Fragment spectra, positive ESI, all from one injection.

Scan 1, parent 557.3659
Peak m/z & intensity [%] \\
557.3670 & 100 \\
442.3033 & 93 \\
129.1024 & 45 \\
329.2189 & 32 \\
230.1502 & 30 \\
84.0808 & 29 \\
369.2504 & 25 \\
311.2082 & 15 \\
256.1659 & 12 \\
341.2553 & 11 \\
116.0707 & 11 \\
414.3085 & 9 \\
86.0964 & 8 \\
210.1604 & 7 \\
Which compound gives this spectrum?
[M+H]+ of C26H48N6O7; a weak lead is CCC(C)C(NC(=O)C(NC(=O)C(CCCCN)NC(=O)C(N)C(C)O)C(C)C)C(=O)N1CCCC1C(=O)O or something close to it. Confidence 0.51. RT = 4.9 min.
Possible structures for C26H48N6O7 [M+H]+ (probability): CCC(C)C(NC(=O)C(NC(=O)C(CCCCN)NC(=O)C(N)C(C)O)C(C)C)C(=O)N1CCCC1C(=O)O 0.14; other 0.86
Peaks: 84.0808 C5H10N+; 86.0964 C5H12N+; 116.0707 C5H10NO2+; 129.1024 C6H13N2O+; 210.1604 C11H20N3O+; 230.1502 C10H20N3O3+; 256.1659 C12H22N3O3+; 311.2082 C15H27N4O3+; 329.2189 C15H29N4O4+; 341.2553 C17H33N4O3+; 369.2504 C20H35NO5+•; 442.3033 C23H42N2O6+•; 557.3670 C26H49N6O7+ precursor

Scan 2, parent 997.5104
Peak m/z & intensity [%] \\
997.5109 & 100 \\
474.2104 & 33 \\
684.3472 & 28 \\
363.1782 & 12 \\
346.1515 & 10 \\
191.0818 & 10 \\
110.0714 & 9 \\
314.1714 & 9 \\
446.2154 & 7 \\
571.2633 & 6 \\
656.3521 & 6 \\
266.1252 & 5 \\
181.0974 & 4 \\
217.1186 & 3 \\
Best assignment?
Likely formula C46H68N12O13 ([M+H]+, ion C46H69N12O13+). Confidence 0.71. RT = 4.9 min.
Possible structures for C46H68N12O13 [M+H]+ (probability): CC(C)CC(NC(=O)C1CCCN1C(=O)C(CCC(N)=O)NC(=O)C(Cc1cnc[nH]1)NC(=O)C1CCCN1C(=O)C1CCC(=O)N1)C(=O)N1CCCC1C(=O)N1CCCC1C(=O)NC(C(=O)O)C(C)O (in silico) 0.08; CCC(C)C(NC(=O)C1CCCN1C(=O)C(CCC(N)=O)NC(=O)C(Cc1cnc[nH]1)NC(=O)C1CCCN1C(=O)C1CCC(=O)N1)C(=O)N1CCCC1C(=O)N1CCCC1C(=O)NC(C(=O)O)C(C)O (in silico) 0.03; other 0.89
Peaks: 110.0714 C5H8N3+; 181.0974 C9H13N2O2+; 191.0818 C10H11N2O2+; 266.1252 C11H16N5O3+; 997.5109 C46H69N12O13+ precursor

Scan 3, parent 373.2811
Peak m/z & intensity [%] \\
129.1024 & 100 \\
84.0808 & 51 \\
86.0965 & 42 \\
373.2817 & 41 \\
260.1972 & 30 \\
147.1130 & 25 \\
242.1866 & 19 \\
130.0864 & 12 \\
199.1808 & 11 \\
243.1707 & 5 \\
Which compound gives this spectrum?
[M+H]+ of C18H36N4O4; a weak lead is Lys-Ile-Leu, CCC(C)C(NC(=O)C(N)CCCCN)C(=O)NC(CC(C)C)C(=O)O or something close to it. Class: Polypeptides. Confidence 0.52. RT = 5.0 min.
Peaks: 84.0808 C5H10N+; 86.0965 C5H12N+; 129.1024 C6H13N2O+; 130.0864 C6H12NO2+; 147.1130 C6H15N2O2+; 199.1808 C11H23N2O+; 242.1866 C12H24N3O2+; 243.1707 C12H23N2O3+; 260.1972 C12H26N3O3+; 373.2817 C18H37N4O4+ precursor

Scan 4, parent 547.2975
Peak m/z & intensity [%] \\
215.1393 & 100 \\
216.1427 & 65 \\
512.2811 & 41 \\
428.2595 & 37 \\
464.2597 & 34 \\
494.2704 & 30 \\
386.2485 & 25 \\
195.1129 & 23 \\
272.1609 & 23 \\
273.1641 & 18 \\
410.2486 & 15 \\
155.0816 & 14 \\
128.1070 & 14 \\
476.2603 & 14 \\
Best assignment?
Likely formula C24H42N4O10 ([M+H]+, ion C24H43N4O10+). A better scan would help confirm this. Confidence 0.71. RT = 5.0 min.
Peaks: 128.1070 C7H14NO+; 155.0816 C7H11N2O2+; 195.1129 C10H15N2O2+; 215.1393 C10H19N2O3+; 272.1609 C12H22N3O4+; 273.1641 C21H21+; 386.2485 C15H36N3O8+; 410.2486 C17H36N3O8+; 428.2595 C17H38N3O9+; 464.2597 C20H38N3O9+; 476.2603 C21H38N3O9+; 494.2704 C21H40N3O10+

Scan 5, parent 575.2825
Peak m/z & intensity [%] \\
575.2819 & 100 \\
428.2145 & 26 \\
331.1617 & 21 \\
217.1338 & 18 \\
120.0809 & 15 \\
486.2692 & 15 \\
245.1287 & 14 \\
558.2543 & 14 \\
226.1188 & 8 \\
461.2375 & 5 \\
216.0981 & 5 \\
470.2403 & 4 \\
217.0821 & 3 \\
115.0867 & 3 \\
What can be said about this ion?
[M+H]+ of C27H38N6O8; probably NC(=O)CCC(NC(=O)C1CCCN1C(=O)C1CCCN1C(=O)C(N)Cc1ccccc1)C(=O)NC(CO)C(=O)O or a near isomer. Class: Polypeptides. Confidence 0.76. RT = 5.0 min.
Possible structures for C27H38N6O8 [M+H]+ (probability): NC(=O)CCC(NC(=O)C1CCCN1C(=O)C1CCCN1C(=O)C(N)Cc1ccccc1)C(=O)NC(CO)C(=O)O 0.76; other 0.24
Peaks: 115.0867 C5H11N2O+; 120.0809 C8H10N+; 216.0981 C8H14N3O4+; 217.1338 C13H17N2O+; 226.1188 C10H16N3O3+; 245.1287 C14H17N2O2+; 331.1617 C13H23N4O6+; 470.2403 C24H32N5O5+; 486.2692 C25H36N5O5+; 558.2543 C27H36N5O8+; 575.2819 C27H39N6O8+ precursor

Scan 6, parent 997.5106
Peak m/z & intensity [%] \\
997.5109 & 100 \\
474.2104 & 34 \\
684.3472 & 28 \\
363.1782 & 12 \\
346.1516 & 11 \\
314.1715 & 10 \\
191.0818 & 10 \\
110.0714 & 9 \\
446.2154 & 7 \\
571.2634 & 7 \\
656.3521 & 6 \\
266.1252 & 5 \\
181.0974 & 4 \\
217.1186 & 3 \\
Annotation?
Likely formula C46H68N12O13 ([M+H]+, ion C46H69N12O13+). Confidence 0.71. RT = 5.0 min.
Possible structures for C46H68N12O13 [M+H]+ (probability): CC(C)CC(NC(=O)C1CCCN1C(=O)C(CCC(N)=O)NC(=O)C(Cc1cnc[nH]1)NC(=O)C1CCCN1C(=O)C1CCC(=O)N1)C(=O)N1CCCC1C(=O)N1CCCC1C(=O)NC(C(=O)O)C(C)O (in silico) 0.08; CCC(C)C(NC(=O)C1CCCN1C(=O)C(CCC(N)=O)NC(=O)C(Cc1cnc[nH]1)NC(=O)C1CCCN1C(=O)C1CCC(=O)N1)C(=O)N1CCCC1C(=O)N1CCCC1C(=O)NC(C(=O)O)C(C)O (in silico) 0.03; other 0.89
Peaks: 110.0714 C5H8N3+; 181.0974 C9H13N2O2+; 191.0818 C10H11N2O2+; 266.1252 C11H16N5O3+; 997.5109 C46H69N12O13+ precursor

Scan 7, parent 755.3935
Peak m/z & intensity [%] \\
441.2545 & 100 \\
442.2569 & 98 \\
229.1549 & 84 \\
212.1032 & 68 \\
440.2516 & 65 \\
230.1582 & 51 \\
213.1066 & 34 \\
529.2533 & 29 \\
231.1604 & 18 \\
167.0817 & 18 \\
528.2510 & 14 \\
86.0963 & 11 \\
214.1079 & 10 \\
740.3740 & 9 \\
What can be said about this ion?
Tentative composition C33H55N8O12+. Confidence 0.56. RT = 5.0 min.
Peaks: 86.0963 C5H12N+; 167.0817 C8H11N2O2+; 212.1032 C9H14N3O3+; 229.1549 C11H21N2O3+; 441.2545 C17H37N4O9+; 528.2510 C19H38N5O12+; 529.2533 C28H37N2O8+

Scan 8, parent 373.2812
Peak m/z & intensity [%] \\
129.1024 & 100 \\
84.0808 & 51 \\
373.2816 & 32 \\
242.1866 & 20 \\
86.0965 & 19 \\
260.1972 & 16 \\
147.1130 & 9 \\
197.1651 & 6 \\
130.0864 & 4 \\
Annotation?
[M+H]+ of C18H36N4O4; a weak lead is Leu-Lys-Leu, CC(C)CC(N)C(=O)NC(CCCCN)C(=O)NC(CC(C)C)C(=O)O or something close to it. Class: Polypeptides. Confidence 0.52. RT = 5.0 min.
Peaks: 84.0808 C5H10N+; 86.0965 C5H12N+; 129.1024 C6H13N2O+; 130.0864 C6H12NO2+; 147.1130 C6H15N2O2+; 197.1651 C11H21N2O+; 242.1866 C12H24N3O2+; 260.1972 C12H26N3O3+; 373.2816 C18H37N4O4+ precursor

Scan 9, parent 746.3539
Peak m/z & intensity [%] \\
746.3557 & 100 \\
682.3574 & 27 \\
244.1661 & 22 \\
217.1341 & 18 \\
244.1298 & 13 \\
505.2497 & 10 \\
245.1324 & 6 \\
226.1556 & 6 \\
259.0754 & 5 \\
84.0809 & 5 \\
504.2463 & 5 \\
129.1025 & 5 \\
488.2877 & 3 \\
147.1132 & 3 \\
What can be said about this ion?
Likely formula C35H51N7O9S ([M+H]+, ion C35H52N7O9S+). A better scan would help confirm this. Confidence 0.78. RT = 5.1 min.
Possible structures for C35H51N7O9S [M+H]+ (probability): CS(=O)CCC(NC(=O)C1CCC(=O)N1)C(=O)N1CCCC1C(=O)NC(Cc1ccccc1)C(=O)N1CCCC1C(=O)NC(CCCCN)C(=O)O (in silico) 0.13; other 0.87
Peaks: 84.0809 C5H10N+; 129.1025 C6H13N2O+; 147.1132 C6H15N2O2+; 217.1341 C13H17N2O+; 226.1556 C11H20N3O2+; 244.1661 C11H22N3O3+; 504.2463 C33H34N3S+; 746.3557 C35H52N7O9S+ precursor

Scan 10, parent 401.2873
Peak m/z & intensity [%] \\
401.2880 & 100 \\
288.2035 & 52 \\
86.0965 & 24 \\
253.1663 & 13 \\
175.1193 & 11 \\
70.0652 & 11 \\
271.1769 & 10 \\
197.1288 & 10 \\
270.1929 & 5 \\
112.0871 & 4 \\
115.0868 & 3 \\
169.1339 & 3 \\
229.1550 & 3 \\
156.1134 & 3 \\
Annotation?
[M+H]+ of C18H36N6O4; a weak lead is Ile-Arg-Leu, CCC(C)C(N)C(=O)NC(CCCN=C(N)N)C(=O)NC(CC(C)C)C(=O)O or something close to it. Class: Polypeptides. Confidence 0.52. RT = 5.1 min.
Peaks: 70.0652 C4H8N+; 86.0965 C5H12N+; 112.0871 C5H10N3+; 115.0868 C5H11N2O+; 156.1134 C7H14N3O+; 169.1339 C9H17N2O+; 175.1193 C6H15N4O2+; 197.1288 C10H17N2O2+; 229.1550 C11H21N2O3+; 253.1663 C12H21N4O2+; 270.1929 C12H24N5O2+; 271.1769 C12H23N4O3+; 288.2035 C12H26N5O3+; 401.2880 C18H37N6O4+ precursor

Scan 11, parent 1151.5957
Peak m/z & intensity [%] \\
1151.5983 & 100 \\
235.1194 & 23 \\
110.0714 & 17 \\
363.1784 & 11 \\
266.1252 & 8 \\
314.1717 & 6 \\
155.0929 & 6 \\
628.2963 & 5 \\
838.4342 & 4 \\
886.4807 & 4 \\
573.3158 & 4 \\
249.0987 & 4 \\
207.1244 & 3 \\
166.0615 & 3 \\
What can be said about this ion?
Small ions: 155.0929 C6H11N4O+, 110.0714 C5H8N3+. No formula scored well. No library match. RT = 5.1 min

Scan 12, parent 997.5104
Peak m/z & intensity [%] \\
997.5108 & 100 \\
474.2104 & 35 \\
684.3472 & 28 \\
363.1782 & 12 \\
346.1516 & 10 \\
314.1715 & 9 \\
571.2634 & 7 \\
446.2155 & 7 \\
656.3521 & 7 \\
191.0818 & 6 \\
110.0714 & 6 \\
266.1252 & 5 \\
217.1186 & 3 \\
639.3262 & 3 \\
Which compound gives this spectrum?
Likely formula C46H68N12O13 ([M+H]+, ion C46H69N12O13+). Confidence 0.72. RT = 5.1 min.
Possible structures for C46H68N12O13 [M+H]+ (probability): CC(C)CC(NC(=O)C1CCCN1C(=O)C(CCC(N)=O)NC(=O)C(Cc1cnc[nH]1)NC(=O)C1CCCN1C(=O)C1CCC(=O)N1)C(=O)N1CCCC1C(=O)N1CCCC1C(=O)NC(C(=O)O)C(C)O (in silico) 0.08; CCC(C)C(NC(=O)C1CCCN1C(=O)C(CCC(N)=O)NC(=O)C(Cc1cnc[nH]1)NC(=O)C1CCCN1C(=O)C1CCC(=O)N1)C(=O)N1CCCC1C(=O)N1CCCC1C(=O)NC(C(=O)O)C(C)O (in silico) 0.03; other 0.89
Peaks: 110.0714 C5H8N3+; 191.0818 C10H11N2O2+; 266.1252 C11H16N5O3+; 997.5108 C46H69N12O13+ precursor

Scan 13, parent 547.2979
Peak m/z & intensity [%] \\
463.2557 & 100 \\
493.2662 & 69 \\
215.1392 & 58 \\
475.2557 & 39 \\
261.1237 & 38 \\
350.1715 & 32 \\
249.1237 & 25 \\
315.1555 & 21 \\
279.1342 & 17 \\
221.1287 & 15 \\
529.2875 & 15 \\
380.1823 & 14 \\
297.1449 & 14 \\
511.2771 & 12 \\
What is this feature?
Likely formula C24H42N4O10 ([M+H]+, ion C24H43N4O10+). Confidence 0.77. RT = 5.1 min.
Peaks: 215.1392 C10H19N2O3+; 221.1287 C12H17N2O2+; 249.1237 C13H17N2O3+; 261.1237 C14H17N2O3+; 279.1342 C14H19N2O4+; 297.1449 C14H21N2O5+; 315.1555 C14H23N2O6+; 350.1715 C19H26O6+•; 380.1823 C20H28O7+•; 463.2557 C23H35N4O6+; 475.2557 C24H35N4O6+; 493.2662 C24H37N4O7+; 511.2771 C24H39N4O8+; 529.2875 C24H41N4O9+

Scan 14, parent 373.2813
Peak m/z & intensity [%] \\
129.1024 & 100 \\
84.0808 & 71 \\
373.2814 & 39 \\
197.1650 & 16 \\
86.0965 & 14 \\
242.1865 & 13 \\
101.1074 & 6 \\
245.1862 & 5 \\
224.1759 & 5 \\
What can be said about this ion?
[M+H]+ of C18H36N4O4; a weak lead is Leu-Lys-Leu, CC(C)CC(N)C(=O)NC(CCCCN)C(=O)NC(CC(C)C)C(=O)O or something close to it. Class: Polypeptides. Confidence 0.52. RT = 5.1 min.
Peaks: 84.0808 C5H10N+; 86.0965 C5H12N+; 101.1074 C5H13N2+; 129.1024 C6H13N2O+; 197.1650 C11H21N2O+; 224.1759 C12H22N3O+; 242.1865 C12H24N3O2+; 245.1862 C12H25N2O3+; 373.2814 C18H37N4O4+ precursor

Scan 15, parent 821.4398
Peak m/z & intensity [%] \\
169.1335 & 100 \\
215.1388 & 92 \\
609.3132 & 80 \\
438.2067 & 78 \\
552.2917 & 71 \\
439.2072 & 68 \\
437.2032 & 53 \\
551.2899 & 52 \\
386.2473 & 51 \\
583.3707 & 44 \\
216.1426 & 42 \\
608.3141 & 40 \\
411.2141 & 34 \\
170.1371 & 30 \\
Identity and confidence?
Tentative composition C38H61N8O12+. Confidence 0.70. RT = 5.1 min.
Possible structures for C38H60N8O12 [M+H]+ (probability): CC(C)CC(NC(=O)C(NC(=O)C1CCCN1C(=O)C(CCC(=O)O)NC(=O)C1CCC(=O)N1)C(C)C)C(=O)NCC(=O)N1CCCC1C(=O)NC(C(=O)O)C(C)C (in silico) 0.13; other 0.87
Peaks: 169.1335 C9H17N2O+; 215.1388 C10H19N2O3+; 386.2473 C27H32NO+; 411.2141 C21H27N6O3+; 608.3141 C25H46N5O12+; 609.3132 C29H45N4O10+

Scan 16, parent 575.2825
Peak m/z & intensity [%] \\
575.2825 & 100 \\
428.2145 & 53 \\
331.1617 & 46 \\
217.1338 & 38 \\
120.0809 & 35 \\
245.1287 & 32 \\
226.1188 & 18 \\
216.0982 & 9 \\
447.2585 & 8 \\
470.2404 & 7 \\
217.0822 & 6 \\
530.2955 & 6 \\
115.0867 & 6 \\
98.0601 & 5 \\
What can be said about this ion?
[M+H]+ of C27H38N6O8; probably NC(=O)CCC(NC(=O)C1CCCN1C(=O)C1CCCN1C(=O)C(N)Cc1ccccc1)C(=O)NC(CO)C(=O)O or a near isomer. Class: Polypeptides. Confidence 0.78. RT = 5.2 min.
Possible structures for C27H38N6O8 [M+H]+ (probability): NC(=O)CCC(NC(=O)C1CCCN1C(=O)C1CCCN1C(=O)C(N)Cc1ccccc1)C(=O)NC(CO)C(=O)O 0.78; other 0.22
Peaks: 98.0601 C5H8NO+; 115.0867 C5H11N2O+; 120.0809 C8H10N+; 216.0982 C8H14N3O4+; 217.1338 C13H17N2O+; 226.1188 C10H16N3O3+; 245.1287 C14H17N2O2+; 331.1617 C13H23N4O6+; 447.2585 C23H35N4O5+; 575.2825 C27H39N6O8+ precursor

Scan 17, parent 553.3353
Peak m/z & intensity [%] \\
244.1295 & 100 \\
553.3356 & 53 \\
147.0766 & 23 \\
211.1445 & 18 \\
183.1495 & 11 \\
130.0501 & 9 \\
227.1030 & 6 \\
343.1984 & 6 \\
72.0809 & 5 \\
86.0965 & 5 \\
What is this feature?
[M+H]+ of C26H44N6O7; a weak lead is CC(C)CC(N)C(=O)N1CCCC1C(=O)NC(C(=O)N1CCCC1C(=O)NC(CCC(N)=O)C(=O)O)C(C)C or something close to it. Confidence 0.53. RT = 5.2 min.
Possible structures for C26H44N6O7 [M+H]+ (probability): CC(C)CC(N)C(=O)N1CCCC1C(=O)NC(C(=O)N1CCCC1C(=O)NC(CCC(N)=O)C(=O)O)C(C)C 0.53; CCC(C)C(N)C(=O)N1CCCC1C(=O)NC(C(=O)N1CCCC1C(=O)NC(CCC(N)=O)C(=O)O)C(C)C (in silico) 0.07; other 0.40
Peaks: 72.0809 C4H10N+; 86.0965 C5H12N+; 130.0501 C5H8NO3+; 147.0766 C5H11N2O3+; 183.1495 C10H19N2O+; 211.1445 C11H19N2O2+; 244.1295 C10H18N3O4+; 553.3356 C26H45N6O7+ precursor

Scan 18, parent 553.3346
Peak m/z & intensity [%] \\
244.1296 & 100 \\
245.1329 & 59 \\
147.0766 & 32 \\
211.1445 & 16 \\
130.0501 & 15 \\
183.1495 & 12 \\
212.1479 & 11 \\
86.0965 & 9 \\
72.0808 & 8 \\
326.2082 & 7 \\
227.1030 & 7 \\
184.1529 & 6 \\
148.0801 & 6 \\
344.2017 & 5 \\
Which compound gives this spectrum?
[M+H]+ of C26H44N6O7; a weak lead is CC(C)CC(N)C(=O)N1CCCC1C(=O)NC(C(=O)N1CCCC1C(=O)NC(CCC(N)=O)C(=O)O)C(C)C or something close to it. Confidence 0.52. RT = 5.2 min.
Possible structures for C26H44N6O7 [M+H]+ (probability): CC(C)CC(N)C(=O)N1CCCC1C(=O)NC(C(=O)N1CCCC1C(=O)NC(CCC(N)=O)C(=O)O)C(C)C 0.52; CCC(C)C(N)C(=O)N1CCCC1C(=O)NC(C(=O)N1CCCC1C(=O)NC(CCC(N)=O)C(=O)O)C(C)C (in silico) 0.07; other 0.41
Peaks: 72.0808 C4H10N+; 86.0965 C5H12N+; 130.0501 C5H8NO3+; 147.0766 C5H11N2O3+; 183.1495 C10H19N2O+; 211.1445 C11H19N2O2+; 244.1296 C10H18N3O4+; 245.1329 C19H17+

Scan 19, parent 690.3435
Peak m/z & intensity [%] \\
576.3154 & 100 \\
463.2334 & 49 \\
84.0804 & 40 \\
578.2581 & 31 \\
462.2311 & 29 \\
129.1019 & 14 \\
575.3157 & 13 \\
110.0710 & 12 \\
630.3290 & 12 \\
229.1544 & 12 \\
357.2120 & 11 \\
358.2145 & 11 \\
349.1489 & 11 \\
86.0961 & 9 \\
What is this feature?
Likely formula C30H49N7O10 ([M+Na]+, ion C30H49N7NaO10+). A better scan would help confirm this. Confidence 0.91. RT = 5.2 min.
Peaks: 84.0804 C5H10N+; 86.0961 C5H12N+; 110.0710 C5H8N3+; 129.1019 C6H13N2O+; 229.1544 C11H21N2O3+; 358.2145 C23H29NNaO+; 575.3157 C26H44N6NaO7+

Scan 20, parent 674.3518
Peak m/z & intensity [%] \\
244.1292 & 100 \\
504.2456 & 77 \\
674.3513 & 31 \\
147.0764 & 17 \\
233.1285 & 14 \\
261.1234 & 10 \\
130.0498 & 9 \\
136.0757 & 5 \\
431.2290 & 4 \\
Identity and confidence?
[M+H]+ of C32H47N7O9; a weak lead is CC(N)C(=O)NC(C(=O)N1CCCC1C(=O)NC(Cc1ccc(O)cc1)C(=O)N1CCCC1C(=O)NC(CCC(N)=O)C(=O)O)C(C)C or something close to it. Confidence 0.52. RT = 5.2 min.
Possible structures for C32H47N7O9 [M+H]+ (probability): CC(N)C(=O)NC(C(=O)N1CCCC1C(=O)NC(Cc1ccc(O)cc1)C(=O)N1CCCC1C(=O)NC(CCC(N)=O)C(=O)O)C(C)C 0.52; other 0.48
Peaks: 130.0498 C5H8NO3+; 136.0757 C8H10NO+; 147.0764 C5H11N2O3+; 233.1285 C13H17N2O2+; 244.1292 C10H18N3O4+; 261.1234 C14H17N2O3+; 431.2290 C22H31N4O5+; 504.2456 C24H34N5O7+; 674.3513 C32H48N7O9+ precursor

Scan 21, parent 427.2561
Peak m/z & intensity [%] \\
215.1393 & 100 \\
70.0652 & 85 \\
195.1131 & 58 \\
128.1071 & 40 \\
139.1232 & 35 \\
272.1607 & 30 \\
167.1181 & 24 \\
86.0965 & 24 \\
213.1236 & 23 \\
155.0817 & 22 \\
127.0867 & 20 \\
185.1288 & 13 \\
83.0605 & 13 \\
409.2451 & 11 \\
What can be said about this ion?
Likely formula C20H34N4O6 ([M+H]+, ion C20H35N4O6+). Class: Polypeptides. Confidence 0.89. RT = 5.2 min.
Possible structures for C20H34N4O6 [M+H]+ (probability): CC(=O)NC(CC(C)C)C(=O)NCC(=O)N1CCCC1C(=O)NC(C(=O)O)C(C)C (in silico) 0.12; other 0.88
Peaks: 70.0652 C4H8N+; 83.0605 C4H7N2+; 86.0965 C5H12N+; 127.0867 C6H11N2O+; 128.1071 C7H14NO+; 139.1232 C8H15N2+; 155.0817 C7H11N2O2+; 167.1181 C9H15N2O+; 185.1288 C9H17N2O2+; 195.1131 C10H15N2O2+; 213.1236 C10H17N2O3+; 215.1393 C10H19N2O3+; 272.1607 C12H22N3O4+; 409.2451 C20H33N4O5+

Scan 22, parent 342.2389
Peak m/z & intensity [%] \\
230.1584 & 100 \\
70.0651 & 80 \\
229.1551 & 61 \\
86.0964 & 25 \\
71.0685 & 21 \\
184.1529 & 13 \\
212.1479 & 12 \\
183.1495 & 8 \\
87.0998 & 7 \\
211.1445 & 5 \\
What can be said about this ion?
The ion is C17H32N3O4+. Class: Carboxylic acids and derivatives. Confidence 1.00. RT = 5.2 min.
Peaks: 70.0651 C4H8N+; 86.0964 C5H12N+; 183.1495 C10H19N2O+; 211.1445 C11H19N2O2+; 229.1551 C11H21N2O3+

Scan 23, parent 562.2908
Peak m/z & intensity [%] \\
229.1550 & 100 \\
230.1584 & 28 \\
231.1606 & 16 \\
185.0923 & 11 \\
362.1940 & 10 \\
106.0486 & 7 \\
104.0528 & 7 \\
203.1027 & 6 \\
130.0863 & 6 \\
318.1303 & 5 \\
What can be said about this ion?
Likely formula C24H43N5O8S ([M+H]+, ion C24H44N5O8S+). Confidence 0.89. RT = 5.2 min.
Peaks: 104.0528 C4H10NS+; 130.0863 C6H12NO2+; 185.0923 C8H13N2O3+; 203.1027 C8H15N2O4+; 229.1550 C11H21N2O3+

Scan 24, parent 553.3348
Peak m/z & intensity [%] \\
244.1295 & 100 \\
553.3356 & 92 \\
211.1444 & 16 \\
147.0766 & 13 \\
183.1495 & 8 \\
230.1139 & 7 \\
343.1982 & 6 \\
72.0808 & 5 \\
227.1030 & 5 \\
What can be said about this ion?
[M+H]+ of C26H44N6O7; a weak lead is CC(C)CC(N)C(=O)N1CCCC1C(=O)NC(C(=O)N1CCCC1C(=O)NC(CCC(N)=O)C(=O)O)C(C)C or something close to it. Confidence 0.53. RT = 5.2 min.
Possible structures for C26H44N6O7 [M+H]+ (probability): CC(C)CC(N)C(=O)N1CCCC1C(=O)NC(C(=O)N1CCCC1C(=O)NC(CCC(N)=O)C(=O)O)C(C)C 0.53; CCC(C)C(N)C(=O)N1CCCC1C(=O)NC(C(=O)N1CCCC1C(=O)NC(CCC(N)=O)C(=O)O)C(C)C (in silico) 0.07; other 0.40
Peaks: 72.0808 C4H10N+; 147.0766 C5H11N2O3+; 183.1495 C10H19N2O+; 211.1444 C11H19N2O2+; 230.1139 C9H16N3O4+; 244.1295 C10H18N3O4+; 553.3356 C26H45N6O7+ precursor

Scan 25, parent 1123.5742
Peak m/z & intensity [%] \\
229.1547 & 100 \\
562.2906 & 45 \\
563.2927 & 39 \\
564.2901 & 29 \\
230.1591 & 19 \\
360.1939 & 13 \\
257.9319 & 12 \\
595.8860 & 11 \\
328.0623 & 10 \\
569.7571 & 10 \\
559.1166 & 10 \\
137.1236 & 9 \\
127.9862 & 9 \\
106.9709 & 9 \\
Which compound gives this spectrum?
Tentative composition C48H87N10O16S2+. A better scan would help confirm this. RT = 5.2 min

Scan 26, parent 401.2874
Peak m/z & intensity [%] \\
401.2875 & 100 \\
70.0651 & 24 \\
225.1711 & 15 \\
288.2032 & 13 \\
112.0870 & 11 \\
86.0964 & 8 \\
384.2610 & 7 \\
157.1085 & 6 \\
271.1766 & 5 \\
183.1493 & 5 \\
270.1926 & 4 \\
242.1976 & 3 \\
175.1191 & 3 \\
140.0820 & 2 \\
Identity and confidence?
[M+H]+ of C18H36N6O4; a weak lead is Arg-Ile-Ile, CCC(C)C(NC(=O)C(NC(=O)C(N)CCCN=C(N)N)C(C)CC)C(=O)O or something close to it. Class: Polypeptides. Confidence 0.52. RT = 5.3 min.
Possible structures for C18H36N6O4 [M+H]+ (probability): Arg-Ile-Ile, CCC(C)C(NC(=O)C(NC(=O)C(N)CCCN=C(N)N)C(C)CC)C(=O)O 0.10; Arg-Leu-Leu, CC(C)CC(NC(=O)C(CC(C)C)NC(=O)C(N)CCCN=C(N)N)C(=O)O 0.05; Arg-Leu-Ile, CCC(C)C(NC(=O)C(CC(C)C)NC(=O)C(N)CCCN=C(N)N)C(=O)O 0.04; other 0.81
Peaks: 70.0651 C4H8N+; 86.0964 C5H12N+; 112.0870 C5H10N3+; 140.0820 C6H10N3O+; 157.1085 C6H13N4O+; 175.1191 C6H15N4O2+; 183.1493 C10H19N2O+; 225.1711 C11H21N4O+; 242.1976 C11H24N5O+; 270.1926 C12H24N5O2+; 271.1766 C12H23N4O3+; 288.2032 C12H26N5O3+; 384.2610 C18H34N5O4+; 401.2875 C18H37N6O4+ precursor

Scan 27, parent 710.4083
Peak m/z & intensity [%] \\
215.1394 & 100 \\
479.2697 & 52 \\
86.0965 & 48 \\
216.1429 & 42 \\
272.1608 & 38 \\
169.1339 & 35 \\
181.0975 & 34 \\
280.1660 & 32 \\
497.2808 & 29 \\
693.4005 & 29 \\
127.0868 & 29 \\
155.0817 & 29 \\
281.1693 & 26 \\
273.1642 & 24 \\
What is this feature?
[M+H]+ of C33H55N7O10; a weak lead is CC(C)CC(NC(=O)C(NC(=O)C1CCCN1C(=O)C(N)CCC(=O)O)C(C)C)C(=O)NCC(=O)N1CCCC1C(=O)NC(C(=O)O)C(C)C or something close to it. Class: Polypeptides. Confidence 0.51. RT = 5.3 min.
Possible structures for C33H55N7O10 [M+H]+ (probability): CC(C)CC(NC(=O)C(NC(=O)C1CCCN1C(=O)C(N)CCC(=O)O)C(C)C)C(=O)NCC(=O)N1CCCC1C(=O)NC(C(=O)O)C(C)C 0.41; other 0.59
Peaks: 86.0965 C5H12N+; 127.0868 C6H11N2O+; 155.0817 C7H11N2O2+; 169.1339 C9H17N2O+; 181.0975 C9H13N2O2+; 215.1394 C10H19N2O3+; 273.1642 C21H21+; 280.1660 C14H22N3O3+; 479.2697 C20H39N4O9+; 497.2808 C20H41N4O10+

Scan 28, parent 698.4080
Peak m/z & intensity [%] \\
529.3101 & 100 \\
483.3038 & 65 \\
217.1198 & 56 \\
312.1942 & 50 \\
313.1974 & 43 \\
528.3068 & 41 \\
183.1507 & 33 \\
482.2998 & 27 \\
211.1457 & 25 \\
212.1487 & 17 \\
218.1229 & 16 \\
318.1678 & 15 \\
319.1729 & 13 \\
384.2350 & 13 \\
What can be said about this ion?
Likely formula C32H55N7O10 ([M+H]+, ion C32H56N7O10+). Class: Polypeptides. A better scan would help confirm this. Confidence 0.92. RT = 5.3 min.
Peaks: 217.1198 C10H13N6+; 312.1942 C18H24N4O+•; 318.1678 C14H20N7O2+; 319.1729 C11H23N6O5+; 384.2350 C16H30N7O4+; 528.3068 C29H42N3O6+

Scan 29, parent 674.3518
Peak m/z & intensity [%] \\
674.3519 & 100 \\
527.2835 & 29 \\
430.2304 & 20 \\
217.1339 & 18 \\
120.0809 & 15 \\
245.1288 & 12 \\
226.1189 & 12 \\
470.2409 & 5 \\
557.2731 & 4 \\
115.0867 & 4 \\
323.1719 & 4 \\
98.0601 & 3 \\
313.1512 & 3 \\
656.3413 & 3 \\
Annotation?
[M+H]+ of C32H47N7O9; probably CC(C)C(NC(=O)C(CO)NC(=O)C(CCC(N)=O)NC(=O)C1CCCN1C(=O)C1CCCN1C(=O)C(N)Cc1ccccc1)C(=O)O or a near isomer. Class: Polypeptides. Confidence 0.75. RT = 5.4 min.
Possible structures for C32H47N7O9 [M+H]+ (probability): CC(C)C(NC(=O)C(CO)NC(=O)C(CCC(N)=O)NC(=O)C1CCCN1C(=O)C1CCCN1C(=O)C(N)Cc1ccccc1)C(=O)O 0.75; other 0.25
Peaks: 98.0601 C5H8NO+; 115.0867 C5H11N2O+; 120.0809 C8H10N+; 217.1339 C13H17N2O+; 226.1189 C10H16N3O3+; 245.1288 C14H17N2O2+; 313.1512 C13H21N4O5+; 323.1719 C15H23N4O4+; 470.2409 C26H34N2O6+•; 656.3413 C32H46N7O8+; 674.3519 C32H48N7O9+ precursor

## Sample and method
MS platform: Orbitrap Fusion Lumos
Study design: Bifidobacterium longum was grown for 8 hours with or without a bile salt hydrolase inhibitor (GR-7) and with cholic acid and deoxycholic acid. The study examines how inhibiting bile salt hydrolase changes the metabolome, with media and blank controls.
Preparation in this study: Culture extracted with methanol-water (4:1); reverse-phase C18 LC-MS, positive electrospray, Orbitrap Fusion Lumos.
Sample: material: culture; extract: methanol-water (4:1); run type: medium control; treatment: cholic acid and deoxycholic acid without GR-7; method: C18 reverse phase, positive ESI, Orbitrap Fusion Lumos
Project: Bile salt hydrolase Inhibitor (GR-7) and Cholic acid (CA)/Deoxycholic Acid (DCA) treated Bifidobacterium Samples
Keywords: Bifidobacterium, Bile Acids, GR-7
